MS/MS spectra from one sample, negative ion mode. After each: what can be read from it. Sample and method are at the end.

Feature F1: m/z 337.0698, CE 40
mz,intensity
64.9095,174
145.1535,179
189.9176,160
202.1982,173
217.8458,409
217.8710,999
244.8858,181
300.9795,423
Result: Reads as inorganic or metal-containing ion. tR 268 s.

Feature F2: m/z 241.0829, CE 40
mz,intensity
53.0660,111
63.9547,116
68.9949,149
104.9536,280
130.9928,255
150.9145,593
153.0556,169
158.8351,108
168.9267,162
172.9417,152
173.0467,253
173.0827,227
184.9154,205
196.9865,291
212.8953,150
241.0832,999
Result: Reads as inorganic or metal-containing ion. This scan alone may not settle the call. tR 268 s.

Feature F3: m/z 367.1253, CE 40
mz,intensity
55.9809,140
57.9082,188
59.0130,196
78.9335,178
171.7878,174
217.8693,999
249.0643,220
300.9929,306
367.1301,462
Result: Best ion formula, uncertain: C14H23O11-. This scan alone may not settle the call. Some main peaks are unassigned, so the spectrum may be mixed. tR 268 s.

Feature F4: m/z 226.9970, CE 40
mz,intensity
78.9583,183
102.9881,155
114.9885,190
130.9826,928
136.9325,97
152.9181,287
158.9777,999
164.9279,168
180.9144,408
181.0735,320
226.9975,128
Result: Reads as inorganic or metal-containing ion. The spectrum may be mixed. tR 268 s.

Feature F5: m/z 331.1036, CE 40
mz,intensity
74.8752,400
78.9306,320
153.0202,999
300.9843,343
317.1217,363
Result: Ion formula C14H19O9-; adduct and structure open. This scan alone may not settle the call. Some main peaks are unassigned, so the spectrum may be mixed. The spectrum may be mixed. tR 268 s.

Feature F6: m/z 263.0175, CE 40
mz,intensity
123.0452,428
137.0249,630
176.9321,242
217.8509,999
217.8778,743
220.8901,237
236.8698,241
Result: Reads as inorganic or metal-containing ion. tR 269 s.

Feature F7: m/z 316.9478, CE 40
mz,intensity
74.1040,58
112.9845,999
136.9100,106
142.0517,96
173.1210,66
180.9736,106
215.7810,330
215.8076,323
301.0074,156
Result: Reads as inorganic or metal-containing ion. tR 269 s.

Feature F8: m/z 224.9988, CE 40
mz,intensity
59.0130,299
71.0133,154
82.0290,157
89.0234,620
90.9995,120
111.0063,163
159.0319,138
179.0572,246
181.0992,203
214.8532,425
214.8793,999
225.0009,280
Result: No formula scored well. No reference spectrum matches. The spectrum may be mixed. tR 269 s.

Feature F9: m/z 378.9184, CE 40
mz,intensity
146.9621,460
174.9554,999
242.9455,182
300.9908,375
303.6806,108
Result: Reads as inorganic or metal-containing ion. tR 269 s.

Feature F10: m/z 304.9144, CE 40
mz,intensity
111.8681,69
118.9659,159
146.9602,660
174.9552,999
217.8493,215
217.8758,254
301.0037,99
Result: Reads as inorganic or metal-containing ion. tR 270 s.

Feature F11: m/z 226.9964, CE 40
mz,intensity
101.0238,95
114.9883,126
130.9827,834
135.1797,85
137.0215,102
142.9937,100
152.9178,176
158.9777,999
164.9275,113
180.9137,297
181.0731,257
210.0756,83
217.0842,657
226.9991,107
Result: Reads as inorganic or metal-containing ion. The spectrum may be mixed. tR 270 s.

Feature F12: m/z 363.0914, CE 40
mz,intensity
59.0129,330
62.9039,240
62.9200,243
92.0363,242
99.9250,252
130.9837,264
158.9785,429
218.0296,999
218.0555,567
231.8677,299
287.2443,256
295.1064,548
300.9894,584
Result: Best ion formula, uncertain: C12H20NaO11-. Another ion of the same compound would help confirm this. Some main peaks are unassigned, so the spectrum may be mixed. The spectrum may be mixed. tR 270 s.

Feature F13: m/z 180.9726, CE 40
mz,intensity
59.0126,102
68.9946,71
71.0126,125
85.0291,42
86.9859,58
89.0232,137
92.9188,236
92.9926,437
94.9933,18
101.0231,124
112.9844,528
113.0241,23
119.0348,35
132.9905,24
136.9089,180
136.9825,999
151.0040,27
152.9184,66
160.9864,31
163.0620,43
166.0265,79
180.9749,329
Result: Reads as inorganic or metal-containing ion. tR 271 s.

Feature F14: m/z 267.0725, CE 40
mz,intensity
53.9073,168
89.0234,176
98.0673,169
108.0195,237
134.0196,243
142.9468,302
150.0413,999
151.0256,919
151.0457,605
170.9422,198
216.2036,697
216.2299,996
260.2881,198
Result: Best ion formula, uncertain: C10H11N4O5-. This scan alone may not settle the call. The spectrum may be mixed. tR 271 s.

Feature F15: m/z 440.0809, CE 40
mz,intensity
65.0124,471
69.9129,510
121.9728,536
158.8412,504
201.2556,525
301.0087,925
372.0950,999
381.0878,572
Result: Best ion formula, uncertain: C16H19NNaO12-. Another ion of the same compound would help confirm this. tR 271 s.

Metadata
Species: Triticum aestivum
Mass spectrometer: Thermo Q Exactive HF-X Orbitrap
Strain: Zhoumai 22
Method: negative polarity, C18
Material: grain
Extract: 80% methanol
Run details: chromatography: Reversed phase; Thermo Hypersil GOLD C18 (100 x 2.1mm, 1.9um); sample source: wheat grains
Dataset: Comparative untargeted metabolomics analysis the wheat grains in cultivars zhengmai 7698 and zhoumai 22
